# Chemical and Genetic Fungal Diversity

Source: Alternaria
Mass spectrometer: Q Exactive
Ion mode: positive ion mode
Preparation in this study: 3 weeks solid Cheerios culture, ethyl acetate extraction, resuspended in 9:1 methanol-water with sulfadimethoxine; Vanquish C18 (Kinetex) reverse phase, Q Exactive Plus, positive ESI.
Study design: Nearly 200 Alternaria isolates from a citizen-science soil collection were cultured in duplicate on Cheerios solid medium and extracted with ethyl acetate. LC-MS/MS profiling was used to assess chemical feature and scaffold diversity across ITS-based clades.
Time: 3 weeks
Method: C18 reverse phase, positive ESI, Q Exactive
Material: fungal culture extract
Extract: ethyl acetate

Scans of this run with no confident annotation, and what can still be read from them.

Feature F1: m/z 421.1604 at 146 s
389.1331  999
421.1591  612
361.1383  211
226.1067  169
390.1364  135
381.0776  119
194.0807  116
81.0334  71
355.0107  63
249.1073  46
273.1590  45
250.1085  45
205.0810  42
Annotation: By mass alone: 81.0334 C5H5O+. Formula candidates: C20H25N2O8+, score 0.17.

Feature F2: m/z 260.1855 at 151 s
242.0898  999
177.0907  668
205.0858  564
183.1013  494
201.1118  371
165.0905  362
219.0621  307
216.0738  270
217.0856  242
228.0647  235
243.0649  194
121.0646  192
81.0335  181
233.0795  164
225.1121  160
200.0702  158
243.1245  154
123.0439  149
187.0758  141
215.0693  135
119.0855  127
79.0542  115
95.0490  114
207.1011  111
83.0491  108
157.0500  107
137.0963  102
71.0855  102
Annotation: Ion formula probably C13H26NO4+.

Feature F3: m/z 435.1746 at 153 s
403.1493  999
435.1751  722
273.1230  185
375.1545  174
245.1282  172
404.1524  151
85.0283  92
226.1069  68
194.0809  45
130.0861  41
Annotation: Mass differences fit CH4O to 403.1493, C2H4O2 to 375.1545, C6H10O5 to 273.1230. By mass alone: 85.0283 C4H5O2+. Formula candidates: C21H27N2O8+, score 0.10.

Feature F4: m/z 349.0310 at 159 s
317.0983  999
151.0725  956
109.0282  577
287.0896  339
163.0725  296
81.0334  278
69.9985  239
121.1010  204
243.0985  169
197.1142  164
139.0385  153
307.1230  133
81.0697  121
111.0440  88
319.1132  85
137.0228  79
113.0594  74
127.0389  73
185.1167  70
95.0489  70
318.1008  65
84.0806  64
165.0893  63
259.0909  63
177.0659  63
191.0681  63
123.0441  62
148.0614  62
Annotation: Ion formula probably C14H14KO8+. This ion alone may not settle the call.

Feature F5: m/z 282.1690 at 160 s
139.0388  999 C7H7O3+
282.1694  430 C15H24NO4+ precursor
211.0938  395
88.0392  374 C3H6NO2+
259.0888  332
165.1272  315 C11H17O+
167.1040  250
241.0749  241
167.1427  215 C11H19O+
145.0494  210 C6H9O4+
111.0438  195 C6H7O2+
260.0868  180
231.0901  178
95.0854  168 C7H11+
258.0914  153
125.0959  149 C8H13O+
69.0698  147 C5H9+
123.0803  147 C8H11O+
97.1011  132 C7H13+
240.1283  130
111.0803  115 C7H11O+
265.1416  114
213.0790  110
81.0697  107 C6H9+
83.0854  99 C6H11+
109.1010  96 C8H13+
121.1011  95
67.0542  88 C5H7+
Annotation: Ion formula probably C15H24NO4+. Estimated probability 0.89.

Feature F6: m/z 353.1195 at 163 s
151.0725  999 C7H12NaO2+
81.0334  544 C5H5O+
305.0988  232 C14H18NaO6+ (CH4O2 lost)
109.0283  183 C6H5O2+
127.0388  180 C6H7O3+
139.0388  178 C7H7O3+
169.0829  170 C7H14NaO3+
155.0336  159 C7H7O4+
335.1096  151 C15H20NaO7+ (H2O lost)
111.0439  135 C6H7O2+
335.1588  122
311.0758  121
208.0964  112
136.0616  106
275.0889  96 C13H16NaO5+ (C2H6O3 lost)
231.0985  86 C12H16NaO3+
136.0393  86
123.0801  86 C8H11O+
180.1016  84
137.0232  80 C7H5O3+
199.0956  79 C10H15O4+
282.0644  66
139.0723  66 C6H12NaO2+
313.0307  65
200.0708  64
165.0883  63 C8H14NaO2+
87.0075  57 C3H3O3+
157.0498  55 C7H9O4+
Annotation: Ion formula probably C15H22NaO8+. Estimated probability 0.58.

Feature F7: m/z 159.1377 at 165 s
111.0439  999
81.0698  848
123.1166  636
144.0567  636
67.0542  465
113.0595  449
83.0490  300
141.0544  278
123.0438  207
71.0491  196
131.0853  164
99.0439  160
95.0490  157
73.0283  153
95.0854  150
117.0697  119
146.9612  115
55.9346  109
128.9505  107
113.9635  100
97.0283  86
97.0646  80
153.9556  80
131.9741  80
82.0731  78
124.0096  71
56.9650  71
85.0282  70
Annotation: C9H19O2+; most likely C9H18O2 as [M+H]+. No structure assigned.

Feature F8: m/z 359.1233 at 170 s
359.1226  999 C18H19N2O6+ precursor
144.1016  568
341.1123  562 C18H17N2O5+ (H2O lost)
313.1180  303 C17H17N2O4+ (CH2O2 lost)
105.0697  243 C8H9+
87.0439  194 C4H7O2+
123.1166  168
103.0541  167 C8H7+
81.0334  137 C5H5O+
160.0755  98 C10H10NO+
164.0701  97 C9H10NO2+
206.0815  93 C11H12NO3+
132.0806  91 C9H10N+
74.0236  89 C2H4NO2+
178.0858  85 C10H12NO2+
136.0392  77 C7H6NO2+
342.1169  71
131.0490  67 C9H7O+
145.1052  62
81.0696  55 C6H9+
116.1067  50
154.0494  48 C7H8NO3+
141.0543  44 C7H9O3+
146.1172  42
153.0881  40
161.0544  38
205.0810  35 C7H13N2O5+
323.0338  32
Annotation: C18H19N2O6+; most likely C18H18N2O6 as [M+H]+. No structure assigned. Estimated probability 0.80.

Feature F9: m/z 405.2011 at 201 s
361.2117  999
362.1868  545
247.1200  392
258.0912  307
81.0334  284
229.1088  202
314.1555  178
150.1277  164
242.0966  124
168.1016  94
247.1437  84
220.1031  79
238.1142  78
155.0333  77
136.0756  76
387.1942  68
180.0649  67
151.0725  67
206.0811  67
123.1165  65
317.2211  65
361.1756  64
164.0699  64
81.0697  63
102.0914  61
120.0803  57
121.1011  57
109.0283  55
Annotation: Mass differences fit CO2 to 361.2117. By mass alone: 150.1277 C10H16N+, 136.0756 C8H10NO+, 123.1165 C9H15+, 120.0803 C8H10N+, 109.0283 C6H5O2+, 102.0914 C5H12NO+, 81.0697 C6H9+, 81.0334 C5H5O+.

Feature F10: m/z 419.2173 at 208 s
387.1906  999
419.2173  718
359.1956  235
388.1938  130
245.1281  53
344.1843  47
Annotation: Mass differences fit CH4O to 387.1906, C2H4O2 to 359.1956. Formula candidates: C22H31N2O6+, score 0.28.

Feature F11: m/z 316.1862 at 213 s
163.0387  999 C9H7O3+
299.1596  644 C14H23N2O5+ (NH3 lost)
228.1227  542 C11H18NO4+ (C3H8N2O lost)
197.0920  332 C9H13N2O3+
102.0912  328 C5H12NO+
274.9980  245
151.0724  224
210.1119  185 C11H16NO3+
123.1166  176 C9H15+
165.0657  167 C8H9N2O2+
243.0984  158
225.0871  145
81.0698  136 C6H9+
83.0489  114 C5H7O+
216.1225  113 C10H18NO4+
182.1176  104 C10H16NO2+
165.0880  104
287.0882  96
281.1750  95
299.0905  83
245.1532  82
263.1631  80
95.0855  79 C7H11+
109.0284  75 C6H5O2+
123.0800  68 C8H11O+
275.1237  64
163.0720  61 C5H11N2O4+
257.9955  59
Annotation: C14H26N3O5+; most likely C14H22N2O5 as [M+NH4]+. No structure assigned. Estimated probability 0.73.

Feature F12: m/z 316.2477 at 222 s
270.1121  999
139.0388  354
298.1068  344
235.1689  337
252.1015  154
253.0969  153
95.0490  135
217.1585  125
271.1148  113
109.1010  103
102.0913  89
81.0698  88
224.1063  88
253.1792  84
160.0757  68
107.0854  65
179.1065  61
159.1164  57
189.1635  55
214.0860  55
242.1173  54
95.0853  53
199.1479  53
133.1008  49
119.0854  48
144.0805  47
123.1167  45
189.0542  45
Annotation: C17H34NO4+; most likely C17H30O4 as [M+NH4]+. No structure assigned. Much of the strong signal is not assigned to this ion.

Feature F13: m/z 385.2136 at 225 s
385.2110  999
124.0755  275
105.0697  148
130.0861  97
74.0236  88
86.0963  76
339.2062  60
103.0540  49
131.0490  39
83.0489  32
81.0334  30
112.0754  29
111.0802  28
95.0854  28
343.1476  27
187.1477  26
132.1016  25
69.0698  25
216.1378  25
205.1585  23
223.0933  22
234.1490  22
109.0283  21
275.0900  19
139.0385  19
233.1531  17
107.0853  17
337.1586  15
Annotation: By mass alone: 139.0385 C7H7O3+, 132.1016 C6H14NO2+, 130.0861 C6H12NO2+, 124.0755 C7H10NO+, 112.0754 C6H10NO+, 111.0802 C7H11O+, 109.0283 C6H5O2+, 107.0853 C8H11+, 105.0697 C8H9+, 103.0540 C8H7+, 95.0854 C7H11+, 86.0963 C5H12N+, 83.0489 C5H7O+, 81.0334 C5H5O+, 74.0236 C2H4NO2+, 69.0698 C5H9+. Formula candidates: C19H33N2O4S+, score 0.10.

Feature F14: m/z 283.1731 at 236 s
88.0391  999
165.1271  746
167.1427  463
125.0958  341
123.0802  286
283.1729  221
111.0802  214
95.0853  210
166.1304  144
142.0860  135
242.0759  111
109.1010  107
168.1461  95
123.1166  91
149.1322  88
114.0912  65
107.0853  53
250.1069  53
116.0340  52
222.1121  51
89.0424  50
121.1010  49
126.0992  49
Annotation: C15H24NO4+; most likely C15H23NO4 as [M+H]+. No structure assigned. The selected precursor is its M+1 isotope peak. Estimated probability 0.78.

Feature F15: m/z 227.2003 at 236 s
154.0496  999
210.1122  353
69.0699  350 C5H9+
95.0854  237 C7H11+
109.1011  203 C8H13+
137.1323  203 C10H17+ (C4H10O2 lost)
111.1167  198 C8H15+
55.0545  188 C4H7+
135.1167  168
151.1479  155 C11H19+ (C3H8O2 lost)
81.0698  154 C6H9+
191.1792  139 C14H23+ (2 H2O lost)
121.1010  105
107.0854  102 C8H11+
182.0962  101
168.0653  99
101.0596  90 C5H9O2+
153.1272  87 C10H17O+ (C4H10O lost)
69.0335  83 C4H5O+
93.0697  80 C7H9+
83.0490  79 C5H7O+
149.1321  72 C11H17+ (C3H10O2 lost)
112.0391  69
125.0959  63 C8H13O+
83.0854  51 C6H11+
73.0647  41 C4H9O+
Annotation: C14H27O2+; most likely C14H26O2 as [M+H]+. No structure assigned. Estimated probability 0.96.

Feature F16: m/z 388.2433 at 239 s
247.1665  999
97.1011  681 C7H13+
335.1953  393 C18H27N2O4+ (2 H2O + NH3 lost)
371.2172  326 C18H31N2O6+ (NH3 lost)
282.1697  278 C15H24NO4+
141.0907  270 C8H13O2+
248.1698  217
161.0917  209 C6H13N2O3+
123.0802  195 C8H11O+
181.1221  191 C11H17O2+
264.1591  189 C15H22NO3+
167.1428  188 C11H19O+
141.0656  171 C6H9N2O2+
115.0864  168 C5H11N2O+
353.2062  168 C18H29N2O5+ (H2O + NH3 lost)
69.0699  155 C5H9+
113.0958  145 C7H13O+
142.0859  139 C7H12NO2+
55.0545  139 C4H7+
165.1268  123 C11H17O+
95.0854  118 C7H11+
238.1436  117 C13H20NO3+
140.0704  114 C7H10NO2+
143.0811  112 C6H11N2O2+
182.1256  107
300.1800  106 C15H26NO5+ (C3H8N2O lost)
257.1128  95 C11H17N2O5+
90.0549  82 C3H8NO2+
Annotation: C18H34N3O6+; most likely C18H30N2O6 as [M+NH4]+. No structure assigned. Estimated probability 0.77.

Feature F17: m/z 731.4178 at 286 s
391.2194  999
363.1883  277
392.2227  121
302.1721  61 C16H25NNaO3+
Annotation: Ion formula probably C36H60N4NaO10+. This ion alone may not settle the call. Estimated probability 0.58.

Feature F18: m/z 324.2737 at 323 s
59.0493  999 C3H7O+
115.1116  214 C7H15O+
173.1534  209 C10H21O2+
307.2472  160 C16H35O5+ (NH3 lost)
57.0701  113 C4H9+
117.0908  90 C6H13O2+
62.0602  73
219.1377  65
81.0698  44 C6H9+
Annotation: C16H38NO5+; most likely C16H34O5 as [M+NH4]+. No structure assigned. Estimated probability 0.95.
Chance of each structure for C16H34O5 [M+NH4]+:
- 0.30 CCCCOCC(C)OCC(C)OCC(C)OCC(C)O
- 0.21 3-[3-[3-(3-butoxypropoxy)propoxy]propoxy]propan-1-ol, CCCCOCCCOCCCOCCCOCCCO
- 0.07 2-[2-[2-(2-butoxypropoxy)propoxy]propoxy]propan-1-ol, CCCCOC(C)COC(C)COC(C)COC(C)CO
- 0.42 not listed

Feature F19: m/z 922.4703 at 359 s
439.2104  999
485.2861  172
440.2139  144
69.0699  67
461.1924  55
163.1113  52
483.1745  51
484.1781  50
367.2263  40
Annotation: By mass alone: 163.1113 C11H15O+, 69.0699 C5H9+.
